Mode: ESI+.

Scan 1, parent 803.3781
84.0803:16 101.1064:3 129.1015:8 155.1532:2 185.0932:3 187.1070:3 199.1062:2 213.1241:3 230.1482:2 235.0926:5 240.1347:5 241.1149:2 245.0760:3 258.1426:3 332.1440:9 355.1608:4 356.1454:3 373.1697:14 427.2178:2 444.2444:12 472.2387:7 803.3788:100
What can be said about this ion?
Small ions: 155.1532 C9H19N2+, 101.1064 C5H13N2+, 84.0803 C5H10N+. RT 0.7 min.

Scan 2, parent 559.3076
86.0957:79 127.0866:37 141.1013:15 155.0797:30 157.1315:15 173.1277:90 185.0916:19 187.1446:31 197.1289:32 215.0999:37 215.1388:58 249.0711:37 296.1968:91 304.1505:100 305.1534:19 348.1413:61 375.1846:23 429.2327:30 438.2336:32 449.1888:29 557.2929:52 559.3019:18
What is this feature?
Small ions: 86.0957 C5H12N+. RT 1.8 min.

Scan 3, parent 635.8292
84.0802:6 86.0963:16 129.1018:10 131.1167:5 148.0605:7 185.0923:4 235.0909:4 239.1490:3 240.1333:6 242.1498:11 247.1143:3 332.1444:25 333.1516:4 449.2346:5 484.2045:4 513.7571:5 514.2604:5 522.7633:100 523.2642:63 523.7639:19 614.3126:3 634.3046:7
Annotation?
Small ions: 86.0963 C5H12N+, 84.0802 C5H10N+. RT 2.1 min.

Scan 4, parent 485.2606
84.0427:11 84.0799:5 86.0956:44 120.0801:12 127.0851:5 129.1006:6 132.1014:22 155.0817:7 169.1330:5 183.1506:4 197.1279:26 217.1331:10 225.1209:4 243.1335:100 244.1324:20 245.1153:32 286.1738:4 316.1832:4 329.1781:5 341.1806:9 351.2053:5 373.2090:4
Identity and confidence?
Tentative composition C22H37N4O8+. Another ion of the same compound would help confirm this. Estimated probability 0.77. RT 2.3 min.
Assigned peaks: 84.0799 = C5H10N+; 86.0956 = C5H12N+; 127.0851 = C6H11N2O+; 132.1014 = C6H14NO2+; 155.0817 = C7H11N2O2+; 169.1330 = C9H17N2O+; 197.1279 = C10H17N2O2+; 217.1331 = C13H17N2O+; 243.1335 = C11H19N2O4+; 244.1324 = C15H18NO2+; 286.1738 = C13H24N3O4+; 341.1806 = C15H25N4O5+

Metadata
Species named by the depositors: Homo sapiens
Acquired on: maXis
Strain: Escherichia coli MS 145-7
Method: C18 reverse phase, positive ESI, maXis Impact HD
Medium: brain heart infusion broth
Extract: SPE, 100% methanol elution
Material: culture supernatant
Setting: aerobic
Title: HMP cultures full set
Tags: bacteria, cultures, gut
